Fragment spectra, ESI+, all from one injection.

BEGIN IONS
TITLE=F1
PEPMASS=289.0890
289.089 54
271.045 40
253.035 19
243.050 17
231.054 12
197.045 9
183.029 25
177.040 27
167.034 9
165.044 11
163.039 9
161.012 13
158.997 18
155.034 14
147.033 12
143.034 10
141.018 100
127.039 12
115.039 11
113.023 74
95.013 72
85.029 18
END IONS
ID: Best ion formula, uncertain: C10H18NaO8+. A better scan would help confirm this. Elutes at 2.2 min.
Annotated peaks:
  m/z 85.029 C4H5O2+
  m/z 95.013 C5H3O2+ (loss of C5H15NaO6)
  m/z 113.023 C5H5O3+ (loss of C5H13NaO5)
  m/z 115.039 C5H7O3+ (loss of C5H11NaO5)
  m/z 127.039 C6H7O3+ (loss of C4H11NaO5)
  m/z 141.018 C6H5O4+ (loss of C4H13NaO4)
  m/z 143.034 C6H7O4+ (loss of C4H11NaO4)
  m/z 155.034 C7H7O4+ (loss of C3H11NaO4)
  m/z 163.039 C9H7O3+ (loss of CH11NaO5)
  m/z 167.034 C8H7O4+ (loss of C2H11NaO4)
  m/z 177.040 C6H9O6+ (loss of C4H9NaO2)
  m/z 183.029 C8H7O5+ (loss of C2H11NaO3)
  m/z 197.045 C9H9O5+ (loss of CH9NaO3)
  m/z 289.089 precursor

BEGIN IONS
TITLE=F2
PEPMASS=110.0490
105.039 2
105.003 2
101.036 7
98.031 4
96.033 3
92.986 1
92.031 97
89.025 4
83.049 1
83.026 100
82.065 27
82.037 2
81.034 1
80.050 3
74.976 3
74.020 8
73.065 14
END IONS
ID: Formula: undetermined. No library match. Elutes at 2.2 min.

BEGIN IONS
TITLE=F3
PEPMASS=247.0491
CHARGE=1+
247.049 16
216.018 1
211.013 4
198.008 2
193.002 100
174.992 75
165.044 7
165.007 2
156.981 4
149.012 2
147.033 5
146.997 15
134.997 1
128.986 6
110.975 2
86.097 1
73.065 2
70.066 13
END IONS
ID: Likely metal adduct ion. Elutes at 2.3 min.

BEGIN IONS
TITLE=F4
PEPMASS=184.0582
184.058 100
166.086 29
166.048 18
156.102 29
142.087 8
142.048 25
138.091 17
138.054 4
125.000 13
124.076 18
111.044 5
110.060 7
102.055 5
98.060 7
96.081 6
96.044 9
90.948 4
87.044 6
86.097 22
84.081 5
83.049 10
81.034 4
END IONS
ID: Ion formula C6H11NNaO4+; adduct and structure open. A better scan would help confirm this. Elutes at 2.3 min.

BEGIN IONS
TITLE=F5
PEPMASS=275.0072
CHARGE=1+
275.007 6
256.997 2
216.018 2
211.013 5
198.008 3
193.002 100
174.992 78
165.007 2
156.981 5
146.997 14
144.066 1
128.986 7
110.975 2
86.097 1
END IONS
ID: Likely metal adduct ion. Elutes at 2.3 min.

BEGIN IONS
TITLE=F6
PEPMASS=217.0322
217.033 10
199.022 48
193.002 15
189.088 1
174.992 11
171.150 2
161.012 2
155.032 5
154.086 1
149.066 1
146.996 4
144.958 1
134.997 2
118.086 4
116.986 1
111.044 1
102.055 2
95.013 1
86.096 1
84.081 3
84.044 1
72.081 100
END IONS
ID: Ion formula C6H10NaO7+; adduct and structure open. A better scan would help confirm this. Some main peaks are unassigned, so the spectrum may be mixed. Elutes at 2.3 min.

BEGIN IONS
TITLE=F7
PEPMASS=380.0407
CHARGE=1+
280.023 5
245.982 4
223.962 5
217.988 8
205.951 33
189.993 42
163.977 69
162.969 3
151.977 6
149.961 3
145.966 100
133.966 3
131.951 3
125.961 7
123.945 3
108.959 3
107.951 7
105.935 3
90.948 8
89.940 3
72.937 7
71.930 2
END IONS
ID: Likely inorganic or metal-containing ion. Elutes at 2.3 min.

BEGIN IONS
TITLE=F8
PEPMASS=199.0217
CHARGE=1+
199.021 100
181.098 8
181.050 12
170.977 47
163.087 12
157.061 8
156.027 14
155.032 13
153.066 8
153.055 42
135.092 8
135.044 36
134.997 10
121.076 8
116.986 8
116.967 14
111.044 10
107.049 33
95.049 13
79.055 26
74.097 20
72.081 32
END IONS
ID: C6H8NaO6+; most likely C6H8O6 as [M+Na]+. No structure assigned. Some main peaks are unassigned, so the spectrum may be mixed. Elutes at 2.3 min.

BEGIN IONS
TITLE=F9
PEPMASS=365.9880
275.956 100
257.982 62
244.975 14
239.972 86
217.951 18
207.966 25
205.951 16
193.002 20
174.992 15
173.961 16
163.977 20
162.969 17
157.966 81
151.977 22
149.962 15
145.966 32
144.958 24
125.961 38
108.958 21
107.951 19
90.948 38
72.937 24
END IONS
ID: Likely iron adduct ion: FeC10H14O11+. Elutes at 2.4 min.

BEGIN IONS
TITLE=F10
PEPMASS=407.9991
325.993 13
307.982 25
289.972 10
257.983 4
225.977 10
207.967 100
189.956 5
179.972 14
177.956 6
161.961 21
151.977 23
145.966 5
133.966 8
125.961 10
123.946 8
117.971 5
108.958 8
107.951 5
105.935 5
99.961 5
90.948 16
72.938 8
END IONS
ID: Likely inorganic or metal-containing ion. Elutes at 2.4 min.

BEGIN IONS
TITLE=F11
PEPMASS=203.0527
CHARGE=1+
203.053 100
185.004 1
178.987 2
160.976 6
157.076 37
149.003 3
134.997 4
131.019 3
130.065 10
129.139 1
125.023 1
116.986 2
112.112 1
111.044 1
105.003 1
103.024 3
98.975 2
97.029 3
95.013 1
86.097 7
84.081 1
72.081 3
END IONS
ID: Fragments with one fitting formula: 157.076 C10H9N2+, 130.065 C9H8N+. Possible markers: 130.065 (indole methylene). Formula: undetermined. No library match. Elutes at 2.4 min.

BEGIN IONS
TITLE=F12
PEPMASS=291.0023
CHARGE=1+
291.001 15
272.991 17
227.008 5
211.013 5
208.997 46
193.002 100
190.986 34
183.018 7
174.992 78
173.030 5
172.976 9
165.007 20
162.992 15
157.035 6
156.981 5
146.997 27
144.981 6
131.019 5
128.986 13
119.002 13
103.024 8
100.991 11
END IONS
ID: Ranked ion formulas (unconfirmed): C6H13O9P2+, score 0.82. The first would be C6H12O9P2 as [M+H]+. Under C6H13O9P2+: assigned ions: 208.997 C2H11O7P2+, 193.002 C2H11O6P2+, 190.986 C2H9O6P2+, 174.992 C2H9O5P2+, 172.976 C2H7O5P2+, 162.992 CH9O5P2+, 156.981 C2H7O4P2+, 146.997 CH9O4P2+, 144.981 CH7O4P2+, 128.986 CH7O3P2+, 119.002 H9O3P2+. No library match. Elutes at 2.4 min.

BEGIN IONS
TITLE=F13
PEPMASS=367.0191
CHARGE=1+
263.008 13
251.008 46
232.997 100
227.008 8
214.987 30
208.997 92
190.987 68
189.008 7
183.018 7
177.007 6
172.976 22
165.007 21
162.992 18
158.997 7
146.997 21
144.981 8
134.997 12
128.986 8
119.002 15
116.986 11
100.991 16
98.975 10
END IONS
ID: Likely metal adduct ion. Elutes at 2.4 min.

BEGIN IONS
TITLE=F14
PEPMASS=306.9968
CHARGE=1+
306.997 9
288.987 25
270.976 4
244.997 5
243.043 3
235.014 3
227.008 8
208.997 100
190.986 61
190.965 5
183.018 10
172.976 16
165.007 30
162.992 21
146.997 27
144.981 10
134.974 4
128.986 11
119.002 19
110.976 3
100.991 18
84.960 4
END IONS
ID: Likely calcium adduct ion: CaC8H11O10+. Elutes at 2.4 min.

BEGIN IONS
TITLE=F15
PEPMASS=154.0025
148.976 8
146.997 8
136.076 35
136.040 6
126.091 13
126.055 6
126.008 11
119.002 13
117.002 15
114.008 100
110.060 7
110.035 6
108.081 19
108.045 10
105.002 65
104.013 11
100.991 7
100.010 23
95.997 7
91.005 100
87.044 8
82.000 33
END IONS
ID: Losses from the precursor: CO to 126.008. Fragments with one fitting formula: 87.044 C4H7O2+. Formula: undetermined. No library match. Elutes at 2.4 min.

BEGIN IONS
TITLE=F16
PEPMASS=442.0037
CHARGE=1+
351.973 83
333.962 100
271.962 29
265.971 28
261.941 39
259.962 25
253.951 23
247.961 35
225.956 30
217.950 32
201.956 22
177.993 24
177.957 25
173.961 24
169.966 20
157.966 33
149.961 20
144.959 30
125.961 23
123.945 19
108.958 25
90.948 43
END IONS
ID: Likely inorganic or metal-containing ion. Elutes at 2.4 min.

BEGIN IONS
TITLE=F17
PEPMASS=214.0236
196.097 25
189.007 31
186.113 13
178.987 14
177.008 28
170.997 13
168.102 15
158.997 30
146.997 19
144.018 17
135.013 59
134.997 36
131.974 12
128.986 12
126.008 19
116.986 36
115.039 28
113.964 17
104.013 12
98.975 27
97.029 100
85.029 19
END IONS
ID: Losses from the precursor: H2O + NH3 to 178.987. Formula: undetermined. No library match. Elutes at 2.5 min.

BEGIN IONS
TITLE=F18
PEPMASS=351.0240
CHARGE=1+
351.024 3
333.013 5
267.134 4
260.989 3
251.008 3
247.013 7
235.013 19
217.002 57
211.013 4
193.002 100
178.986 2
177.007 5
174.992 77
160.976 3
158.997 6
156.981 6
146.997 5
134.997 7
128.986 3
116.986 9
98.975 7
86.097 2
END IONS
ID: Likely metal adduct ion. Elutes at 2.5 min.

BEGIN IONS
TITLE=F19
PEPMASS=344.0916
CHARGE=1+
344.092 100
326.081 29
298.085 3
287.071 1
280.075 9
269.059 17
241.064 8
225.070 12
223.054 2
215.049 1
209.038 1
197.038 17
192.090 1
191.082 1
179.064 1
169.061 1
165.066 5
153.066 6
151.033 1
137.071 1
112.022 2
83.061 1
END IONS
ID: C13H18N3O6S+; most likely C13H17N3O6S as [M+H]+. No structure assigned. Elutes at 2.5 min.
Annotated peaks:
  m/z 112.022 C5H6NS+
  m/z 151.033 C7H7N2S+ (loss of C6H11NO6)
  m/z 153.066 C7H9N2O2+ (loss of C6H9NO4S)
  m/z 165.066 C8H9N2O2+ (loss of C5H9NO4S)
  m/z 191.082 C10H11N2O2+ (loss of C3H7NO4S)
  m/z 197.038 C8H9N2O2S+ (loss of C5H9NO4)
  m/z 215.049 C8H11N2O3S+ (loss of C5H7NO3)
  m/z 223.054 C10H11N2O2S+ (loss of C3H7NO4)
  m/z 225.070 C10H13N2O2S+ (loss of C3H5NO4)
  m/z 241.064 C10H13N2O3S+ (loss of C3H5NO3)
  m/z 269.059 C11H13N2O4S+ (loss of C2H5NO2)
  m/z 280.075 C12H14N3O3S+ (loss of CH2O2 + H2O)
  m/z 298.085 C12H16N3O4S+ (loss of CH2O2)
  m/z 326.081 C13H16N3O5S+ (loss of H2O)
  m/z 344.092 precursor

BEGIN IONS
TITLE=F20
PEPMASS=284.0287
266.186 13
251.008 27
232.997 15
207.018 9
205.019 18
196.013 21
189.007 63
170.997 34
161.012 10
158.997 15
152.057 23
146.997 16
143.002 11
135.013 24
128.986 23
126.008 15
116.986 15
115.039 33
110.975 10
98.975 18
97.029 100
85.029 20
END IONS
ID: Fragments with one fitting formula: 97.029 C5H5O2+. Formula: undetermined. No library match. Elutes at 2.5 min.

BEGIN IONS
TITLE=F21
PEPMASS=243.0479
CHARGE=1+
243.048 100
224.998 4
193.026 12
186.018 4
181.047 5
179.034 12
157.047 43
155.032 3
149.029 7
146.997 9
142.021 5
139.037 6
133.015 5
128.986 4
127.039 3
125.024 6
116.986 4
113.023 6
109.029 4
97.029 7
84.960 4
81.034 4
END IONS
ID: C8H12NaO7+; most likely C8H12O7 as [M+Na]+. No structure assigned. Elutes at 2.6 min.
Annotated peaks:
  m/z 81.034 C5H5O+ (loss of C3H7NaO6)
  m/z 97.029 C5H5O2+ (loss of C3H7NaO5)
  m/z 109.029 C6H5O2+ (loss of C2H7NaO5)
  m/z 113.023 C5H5O3+ (loss of C3H7NaO4)
  m/z 125.024 C6H5O3+ (loss of C2H7NaO4)
  m/z 127.039 C6H7O3+ (loss of C2H5NaO4)
  m/z 139.037 C5H8NaO3+ (loss of C3H4O4)
  m/z 155.032 C5H8NaO4+ (loss of C3H4O3)
  m/z 157.047 C5H10NaO4+ (loss of C3H2O3)
  m/z 181.047 C7H10NaO4+ (loss of CH2O3)
  m/z 243.048 precursor

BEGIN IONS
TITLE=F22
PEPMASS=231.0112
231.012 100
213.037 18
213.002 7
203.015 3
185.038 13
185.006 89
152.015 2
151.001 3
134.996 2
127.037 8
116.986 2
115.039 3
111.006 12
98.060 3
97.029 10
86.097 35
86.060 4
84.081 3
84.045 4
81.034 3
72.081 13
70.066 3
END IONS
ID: Losses from the precursor: CH2O2 to 185.006. Formula: undetermined. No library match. Elutes at 2.6 min.

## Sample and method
Organism or sample type: Solanum lycopersicum
Instrument: Q Exactive
Study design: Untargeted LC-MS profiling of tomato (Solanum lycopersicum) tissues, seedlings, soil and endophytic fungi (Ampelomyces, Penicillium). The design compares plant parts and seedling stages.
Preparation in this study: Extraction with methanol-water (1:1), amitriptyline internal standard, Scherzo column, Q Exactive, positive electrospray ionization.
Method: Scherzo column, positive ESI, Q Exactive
Material: Placenta
Extract: methanol-water (1:1)
Title: Tomato Endophyte Positive Mode
Accession: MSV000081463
